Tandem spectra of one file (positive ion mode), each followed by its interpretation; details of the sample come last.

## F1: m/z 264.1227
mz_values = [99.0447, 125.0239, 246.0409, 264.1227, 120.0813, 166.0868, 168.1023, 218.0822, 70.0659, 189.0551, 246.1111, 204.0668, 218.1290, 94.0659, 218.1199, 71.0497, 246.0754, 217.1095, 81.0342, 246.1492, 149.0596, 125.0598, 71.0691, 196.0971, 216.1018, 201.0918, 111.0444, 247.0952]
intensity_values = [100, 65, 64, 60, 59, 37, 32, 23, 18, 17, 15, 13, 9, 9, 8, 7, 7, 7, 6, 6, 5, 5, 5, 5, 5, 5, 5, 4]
annotation = ["C5H7O2+", "C6H5O3+", "", "precursor", "C8H10N+", "C9H12NO2+ (loss of C5H6O2)", "C9H14NO2+ (loss of C5H4O2)", "C12H12NO3+ (loss of C2H6O)", "C4H8N+", "C11H9O3+ (loss of C3H9NO)", "", "C11H10NO3+ (loss of C3H8O)", "", "C6H8N+", "", "C4H7O+", "", "", "C5H5O+", "", "C9H9O2+", "C7H9O2+", "", "C10H14NO3+ (loss of C4H4O)", "", "C13H13O2+ (loss of CH5NO2)", "C6H7O2+", ""]
[M+H]+ of C14H17NO4; a weak lead is 2-(4-oxopentanoylamino)-3-phenylpropanoic acid, CC(=O)CCC(=O)NC(Cc1ccccc1)C(=O)O or something close to it. Likely class: Carboxylic acids and derivatives. RT 552 s.
Possible structures for C14H17NO4 [M+H]+ (probability): 2-(4-oxopentanoylamino)-3-phenylpropanoic acid, CC(=O)CCC(=O)NC(Cc1ccccc1)C(=O)O 0.29; not listed 0.71

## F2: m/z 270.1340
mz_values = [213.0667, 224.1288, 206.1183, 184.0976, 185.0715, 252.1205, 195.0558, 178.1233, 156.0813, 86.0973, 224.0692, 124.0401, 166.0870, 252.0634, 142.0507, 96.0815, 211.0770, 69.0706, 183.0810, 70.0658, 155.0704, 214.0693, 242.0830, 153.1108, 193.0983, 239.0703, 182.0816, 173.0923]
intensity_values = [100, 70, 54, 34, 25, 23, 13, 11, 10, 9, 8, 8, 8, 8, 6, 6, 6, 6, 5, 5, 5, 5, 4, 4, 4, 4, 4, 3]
annotation = ["", "C12H18NO3+ (loss of CH2O2)", "C12H16NO2+ (loss of CH2O2 + H2O)", "C9H14NO3+ (loss of C4H6O2)", "", "", "", "C11H16NO+ (loss of C2H4O4)", "C11H10N+", "C5H12N+", "", "C6H6NO2+", "C9H12NO2+", "", "C6H8NO3+", "C6H10N+", "", "C5H9+", "", "C4H8N+", "C8H11O3+", "", "", "", "", "", "", ""]
Ion C13H20NO5+, likely [M+H]+ of C13H19NO5; structure open. Likely class: Carboxylic acids and derivatives. RT 551 s.

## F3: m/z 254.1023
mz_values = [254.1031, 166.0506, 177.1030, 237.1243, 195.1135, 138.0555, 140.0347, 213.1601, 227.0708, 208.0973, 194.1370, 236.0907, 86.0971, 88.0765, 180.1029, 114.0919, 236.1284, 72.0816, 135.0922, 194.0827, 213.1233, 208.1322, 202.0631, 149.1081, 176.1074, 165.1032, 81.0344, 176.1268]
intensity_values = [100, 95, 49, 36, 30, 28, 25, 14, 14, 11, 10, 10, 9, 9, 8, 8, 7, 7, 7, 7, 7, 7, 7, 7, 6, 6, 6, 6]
Ion C12H16NO5+, likely [M+H]+ of C12H15NO5; structure open. RT 551 s.

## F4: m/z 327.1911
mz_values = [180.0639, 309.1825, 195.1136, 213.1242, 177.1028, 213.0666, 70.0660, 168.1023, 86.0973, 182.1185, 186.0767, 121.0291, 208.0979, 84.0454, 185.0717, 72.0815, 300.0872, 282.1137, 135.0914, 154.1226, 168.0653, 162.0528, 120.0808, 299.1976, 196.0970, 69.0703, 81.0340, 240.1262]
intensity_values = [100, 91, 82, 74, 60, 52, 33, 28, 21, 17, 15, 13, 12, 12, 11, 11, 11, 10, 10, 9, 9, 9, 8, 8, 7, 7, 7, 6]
annotation = ["", "C16H25N2O4+ (loss of H2O)", "C10H15N2O2+", "C10H17N2O3+", "C10H13N2O+", "", "C4H8N+", "C9H14NO2+", "C5H12N+", "C10H16NO2+", "C8H12NO4+", "C7H5O2+", "C11H14NO3+", "C4H6NO+", "", "C4H10N+", "", "", "C8H11N2+", "C9H16NO+", "C8H10NO3+", "", "C8H10N+", "C15H27N2O4+ (loss of CO)", "C10H14NO3+", "C5H9+", "C5H5O+", ""]
Tentative composition C16H27N2O5+. RT 553 s.
Possible structures for C16H26N2O5 [M+H]+ (probability): O=C(CC1OC(CNC(=O)C2CCCC2)C(O)C1O)NC1CC1 0.38; not listed 0.62

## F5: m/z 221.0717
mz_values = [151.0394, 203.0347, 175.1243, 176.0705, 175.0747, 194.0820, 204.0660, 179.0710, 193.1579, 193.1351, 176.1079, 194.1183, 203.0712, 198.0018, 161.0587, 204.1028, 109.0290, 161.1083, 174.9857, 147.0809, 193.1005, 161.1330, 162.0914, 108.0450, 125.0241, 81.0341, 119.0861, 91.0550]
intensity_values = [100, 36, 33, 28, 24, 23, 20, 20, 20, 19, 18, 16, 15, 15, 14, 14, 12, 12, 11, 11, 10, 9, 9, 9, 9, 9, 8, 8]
Fragments with one fitting formula: 119.0861 C9H11+, 91.0550 C7H7+, 81.0341 C5H5O+. No confident formula. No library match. RT 551 s.

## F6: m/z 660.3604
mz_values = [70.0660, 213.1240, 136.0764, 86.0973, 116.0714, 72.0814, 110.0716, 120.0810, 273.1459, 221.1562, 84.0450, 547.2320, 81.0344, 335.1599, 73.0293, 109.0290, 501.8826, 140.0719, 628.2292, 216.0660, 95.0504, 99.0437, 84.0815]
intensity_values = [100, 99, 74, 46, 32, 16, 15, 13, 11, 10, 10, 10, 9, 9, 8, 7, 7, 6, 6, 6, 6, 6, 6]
Fragments with one fitting formula: 136.0764 C8H10NO+, 120.0810 C8H10N+, 116.0714 C5H10NO2+, 110.0716 C5H8N3+, 109.0290 C6H5O2+, 86.0973 C5H12N+, 84.0815 C5H10N+, 84.0450 C4H6NO+, 72.0814 C4H10N+, 70.0660 C4H8N+. Possible markers: 136.0764 (tyrosine immonium), 110.0716 (histidine immonium), 86.0973 (leucine or isoleucine immonium). No confident formula. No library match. RT 551 s.

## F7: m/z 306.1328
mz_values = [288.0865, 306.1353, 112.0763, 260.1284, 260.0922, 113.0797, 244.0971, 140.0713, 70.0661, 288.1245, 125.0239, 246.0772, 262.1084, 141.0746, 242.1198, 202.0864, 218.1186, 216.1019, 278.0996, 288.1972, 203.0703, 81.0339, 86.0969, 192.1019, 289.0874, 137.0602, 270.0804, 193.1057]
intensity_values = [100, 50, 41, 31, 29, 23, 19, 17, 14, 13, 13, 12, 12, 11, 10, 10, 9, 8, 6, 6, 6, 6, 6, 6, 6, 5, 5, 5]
annotation = ["", "precursor", "C6H10NO+", "C15H18NO3+ (loss of CH2O2)", "C14H14NO4+ (loss of C2H6O)", "", "C14H14NO3+ (loss of C2H6O2)", "C7H10NO2+", "C4H8N+", "C16H18NO4+ (loss of H2O)", "C6H5O3+", "C13H12NO4+ (loss of C3H8O)", "C14H16NO4+ (loss of C2H4O)", "", "", "C12H12NO2+", "C13H16NO2+ (loss of C3H4O3)", "", "", "", "C12H11O3+", "C5H5O+", "C5H12N+", "C11H14NO2+", "", "C8H9O2+", "", ""]
Ion C16H20NO5+, likely [M+H]+ of C16H19NO5; structure open. RT 552 s.

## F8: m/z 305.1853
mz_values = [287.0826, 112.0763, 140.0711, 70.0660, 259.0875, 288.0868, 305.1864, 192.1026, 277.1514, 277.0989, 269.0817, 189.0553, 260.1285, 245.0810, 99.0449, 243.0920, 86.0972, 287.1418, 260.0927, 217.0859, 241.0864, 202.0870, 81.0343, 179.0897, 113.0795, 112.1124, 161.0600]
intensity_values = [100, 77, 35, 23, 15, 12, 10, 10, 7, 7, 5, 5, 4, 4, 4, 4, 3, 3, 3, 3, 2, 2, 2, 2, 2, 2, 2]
annotation = ["", "C6H10NO+", "C7H10NO2+", "C4H8N+", "", "", "precursor", "C11H14NO2+", "", "", "", "C11H9O3+", "C15H18NO3+ (loss of C2H7N)", "", "", "", "", "", "", "", "", "", "", "", "", "", ""]
Tentative composition C17H25N2O3+. This ion alone may not settle the call. RT 552 s.

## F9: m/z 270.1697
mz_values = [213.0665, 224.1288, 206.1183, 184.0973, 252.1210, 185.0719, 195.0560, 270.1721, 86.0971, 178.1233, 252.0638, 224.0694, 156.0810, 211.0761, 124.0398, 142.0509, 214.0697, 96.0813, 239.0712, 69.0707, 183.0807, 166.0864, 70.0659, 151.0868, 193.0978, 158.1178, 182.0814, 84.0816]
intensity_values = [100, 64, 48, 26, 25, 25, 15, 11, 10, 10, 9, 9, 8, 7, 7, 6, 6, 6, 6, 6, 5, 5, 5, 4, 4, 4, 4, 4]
Precursor loses C2H6O to 224.1288. Fragments with one fitting formula: 142.0509 C6H8NO3+, 124.0398 C6H6NO2+, 96.0813 C6H10N+, 86.0971 C5H12N+, 69.0707 C5H9+. No confident formula. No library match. RT 551 s.

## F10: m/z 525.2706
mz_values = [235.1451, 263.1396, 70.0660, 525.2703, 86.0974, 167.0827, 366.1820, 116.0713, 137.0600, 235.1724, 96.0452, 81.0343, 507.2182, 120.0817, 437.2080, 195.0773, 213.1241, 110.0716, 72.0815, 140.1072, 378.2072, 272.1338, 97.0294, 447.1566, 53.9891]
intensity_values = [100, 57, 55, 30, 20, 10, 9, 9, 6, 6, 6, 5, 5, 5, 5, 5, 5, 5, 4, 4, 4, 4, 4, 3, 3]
annotation = ["C13H19N2O2+", "C14H19N2O3+", "C4H8N+", "precursor", "C5H12N+", "C8H11N2O2+", "C21H24N3O3+", "C5H10NO2+", "C8H9O2+", "", "C5H6NO+", "C5H5O+", "", "C8H10N+", "C25H29N2O5+ (loss of C3H8N2O)", "C9H11N2O3+", "C10H17N2O3+", "C5H8N3+", "C4H10N+", "C8H14NO+", "", "", "", "", ""]
Tentative composition C28H37N4O6+. Likely class: Carboxylic acids and derivatives. RT 553 s.

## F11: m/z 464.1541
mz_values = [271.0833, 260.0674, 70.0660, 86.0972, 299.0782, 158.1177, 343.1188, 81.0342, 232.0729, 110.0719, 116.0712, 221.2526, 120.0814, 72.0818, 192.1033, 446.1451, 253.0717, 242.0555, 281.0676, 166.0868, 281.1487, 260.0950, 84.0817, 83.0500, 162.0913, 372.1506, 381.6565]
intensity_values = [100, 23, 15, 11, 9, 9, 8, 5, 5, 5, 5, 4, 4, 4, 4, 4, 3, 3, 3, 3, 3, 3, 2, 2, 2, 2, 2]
Fragments with one fitting formula: 86.0972 C5H12N+, 81.0342 C5H5O+, 70.0660 C4H8N+. No confident formula. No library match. RT 552 s.

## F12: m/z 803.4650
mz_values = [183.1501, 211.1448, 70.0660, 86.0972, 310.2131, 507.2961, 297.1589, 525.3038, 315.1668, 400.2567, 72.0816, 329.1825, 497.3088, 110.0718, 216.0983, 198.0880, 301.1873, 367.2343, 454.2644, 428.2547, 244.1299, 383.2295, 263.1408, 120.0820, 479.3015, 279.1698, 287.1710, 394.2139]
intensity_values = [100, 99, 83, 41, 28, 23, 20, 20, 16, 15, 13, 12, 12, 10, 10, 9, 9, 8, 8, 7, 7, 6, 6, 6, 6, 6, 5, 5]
annotation = ["C10H19N2O+", "C11H19N2O2+", "C4H8N+", "C5H12N+", "C16H28N3O3+", "", "C14H17N8+", "C24H41N6O7+", "", "", "C4H10N+", "", "", "C5H8N3+", "C8H14N3O4+", "C8H12N3O3+", "", "C17H35O8+", "C16H36N7O8+", "", "C10H18N3O4+", "", "C14H19N2O3+", "C8H10N+", "C27H43O7+", "C11H19N8O+", "", "C23H28N3O3+"]
Tentative composition C39H63N8O10+. RT 550 s.

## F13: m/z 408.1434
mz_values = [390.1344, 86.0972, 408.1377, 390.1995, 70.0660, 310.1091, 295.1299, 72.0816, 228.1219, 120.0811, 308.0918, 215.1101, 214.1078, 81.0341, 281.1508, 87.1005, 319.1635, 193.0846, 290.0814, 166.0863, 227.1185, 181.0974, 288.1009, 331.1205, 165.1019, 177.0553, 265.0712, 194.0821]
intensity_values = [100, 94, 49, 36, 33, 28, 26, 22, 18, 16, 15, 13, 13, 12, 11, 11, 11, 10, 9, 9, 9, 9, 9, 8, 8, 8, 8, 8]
Precursor loses H2O to 390.1344. Fragments with one fitting formula: 120.0811 C8H10N+, 86.0972 C5H12N+, 81.0341 C5H5O+, 72.0816 C4H10N+, 70.0660 C4H8N+. Possible markers: 120.0811 (phenylalanine immonium), 86.0972 (leucine or isoleucine immonium), 70.0660 (proline immonium). No confident formula. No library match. RT 550 s.

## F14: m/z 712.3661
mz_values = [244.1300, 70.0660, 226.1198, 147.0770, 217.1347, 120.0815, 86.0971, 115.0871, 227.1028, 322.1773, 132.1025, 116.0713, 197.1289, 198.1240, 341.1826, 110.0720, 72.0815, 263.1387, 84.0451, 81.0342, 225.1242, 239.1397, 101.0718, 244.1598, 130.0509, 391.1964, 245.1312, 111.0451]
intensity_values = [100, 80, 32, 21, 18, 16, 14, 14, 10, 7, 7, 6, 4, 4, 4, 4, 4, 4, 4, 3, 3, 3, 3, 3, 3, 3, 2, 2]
Fragments with one fitting formula: 147.0770 C5H11N2O3+, 132.1025 C6H14NO2+, 120.0815 C8H10N+, 116.0713 C5H10NO2+, 115.0871 C5H11N2O+, 86.0971 C5H12N+, 70.0660 C4H8N+. Possible markers: 120.0815 (phenylalanine immonium), 70.0660 (proline immonium). No confident formula. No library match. RT 550 s.

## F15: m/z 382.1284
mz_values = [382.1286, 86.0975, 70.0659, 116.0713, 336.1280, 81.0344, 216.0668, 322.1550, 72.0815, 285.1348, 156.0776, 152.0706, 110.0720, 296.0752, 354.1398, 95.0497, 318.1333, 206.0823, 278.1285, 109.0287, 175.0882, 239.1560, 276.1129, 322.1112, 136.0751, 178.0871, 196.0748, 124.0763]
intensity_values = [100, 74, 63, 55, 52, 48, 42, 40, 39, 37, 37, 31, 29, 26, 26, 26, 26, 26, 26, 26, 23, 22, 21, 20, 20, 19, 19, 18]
annotation = ["precursor", "C5H12N+", "C4H8N+", "C5H10NO2+", "", "C5H5O+", "C12H10NO3+", "", "C4H10N+", "", "", "C8H10NO2+", "", "", "", "C6H7O+", "", "C11H12NO3+", "", "C6H5O2+", "", "", "", "", "", "C10H12NO2+", "C10H12O4+•", "C7H10NO+"]
Tentative composition C21H20NO6+. RT 550 s.

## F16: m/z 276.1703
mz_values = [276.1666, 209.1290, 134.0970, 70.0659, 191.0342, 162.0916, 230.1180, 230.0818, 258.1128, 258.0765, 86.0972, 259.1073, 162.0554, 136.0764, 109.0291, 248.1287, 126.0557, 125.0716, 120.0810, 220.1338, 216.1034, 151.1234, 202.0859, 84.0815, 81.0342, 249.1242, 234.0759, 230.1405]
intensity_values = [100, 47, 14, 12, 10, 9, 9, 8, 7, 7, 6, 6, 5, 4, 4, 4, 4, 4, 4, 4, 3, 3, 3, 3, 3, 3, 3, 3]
Candidate ion formulas, none certain: C15H22N3O2+, score 0.87. If right, neutral C15H21N3O2, [M+H]+. Assuming C15H22N3O2+: fragments: 230.1180 C14H16NO2+, 220.1338 C13H18NO2+, 216.1034 C13H14NO2+, 209.1290 C11H17N2O2+, 162.0916 C10H12NO+, 162.0554 C9H8NO2+, 151.1234 C9H15N2+, 136.0764 C8H10NO+, 134.0970 C9H12N+, 126.0557 C6H8NO2+, 125.0716 C6H9N2O+, 120.0810 C8H10N+, 109.0291 C6H5O2+, 86.0972 C5H12N+, 84.0815 C5H10N+, 81.0342 C5H5O+, 70.0659 C4H8N+. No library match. RT 550 s.

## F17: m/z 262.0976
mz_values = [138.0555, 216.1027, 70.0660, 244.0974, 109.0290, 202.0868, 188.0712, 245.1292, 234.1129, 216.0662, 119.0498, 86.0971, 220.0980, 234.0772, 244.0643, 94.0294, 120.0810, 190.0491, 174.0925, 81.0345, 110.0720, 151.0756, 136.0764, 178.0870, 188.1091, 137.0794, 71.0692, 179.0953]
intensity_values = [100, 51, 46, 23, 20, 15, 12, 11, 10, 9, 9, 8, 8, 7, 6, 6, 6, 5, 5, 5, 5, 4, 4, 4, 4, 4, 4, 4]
Fragments with one fitting formula: 138.0555 C7H8NO2+, 120.0810 C8H10N+, 109.0290 C6H5O2+, 94.0294 C5H4NO+, 86.0971 C5H12N+, 70.0660 C4H8N+. Possible markers: 70.0660 (proline immonium). No confident formula. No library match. RT 552 s.

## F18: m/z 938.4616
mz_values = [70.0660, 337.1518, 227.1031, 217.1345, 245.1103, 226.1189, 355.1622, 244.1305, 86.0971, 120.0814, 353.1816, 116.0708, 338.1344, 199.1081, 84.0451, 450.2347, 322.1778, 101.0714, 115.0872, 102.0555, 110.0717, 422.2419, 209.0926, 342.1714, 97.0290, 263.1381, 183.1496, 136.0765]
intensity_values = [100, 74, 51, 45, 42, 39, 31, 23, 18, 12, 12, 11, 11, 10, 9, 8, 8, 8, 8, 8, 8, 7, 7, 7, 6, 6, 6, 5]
Fragments with one fitting formula: 136.0765 C8H10NO+, 120.0814 C8H10N+, 116.0708 C5H10NO2+, 115.0872 C5H11N2O+, 110.0717 C5H8N3+, 102.0555 C4H8NO2+, 101.0714 C4H9N2O+, 97.0290 C5H5O2+, 86.0971 C5H12N+, 84.0451 C4H6NO+, 70.0660 C4H8N+. Possible markers: 86.0971 (leucine or isoleucine immonium), 70.0660 (proline immonium). No confident formula. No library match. RT 552 s.

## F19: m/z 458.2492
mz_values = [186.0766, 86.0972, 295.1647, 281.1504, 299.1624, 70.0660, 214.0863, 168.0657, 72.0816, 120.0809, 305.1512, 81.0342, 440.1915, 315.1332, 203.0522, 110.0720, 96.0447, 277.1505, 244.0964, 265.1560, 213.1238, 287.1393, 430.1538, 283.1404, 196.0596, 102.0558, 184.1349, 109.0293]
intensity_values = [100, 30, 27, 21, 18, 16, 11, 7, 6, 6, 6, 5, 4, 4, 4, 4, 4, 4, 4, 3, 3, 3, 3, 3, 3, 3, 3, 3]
Fragments with one fitting formula: 120.0809 C8H10N+, 86.0972 C5H12N+, 81.0342 C5H5O+, 72.0816 C4H10N+. Possible markers: 86.0972 (leucine or isoleucine immonium). No confident formula. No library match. RT 550 s.

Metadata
Source given for the study: cereal vinegar sediment (food)
Mass spectrometer: Q Exactive HF-X
Study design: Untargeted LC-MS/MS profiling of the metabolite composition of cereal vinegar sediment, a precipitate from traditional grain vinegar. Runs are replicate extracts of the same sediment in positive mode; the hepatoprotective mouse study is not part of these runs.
Method: positive mode, HSS T3, Q Exactive HF-X
Material: cereal vinegar sediment
Extract: 80% methanol
Title: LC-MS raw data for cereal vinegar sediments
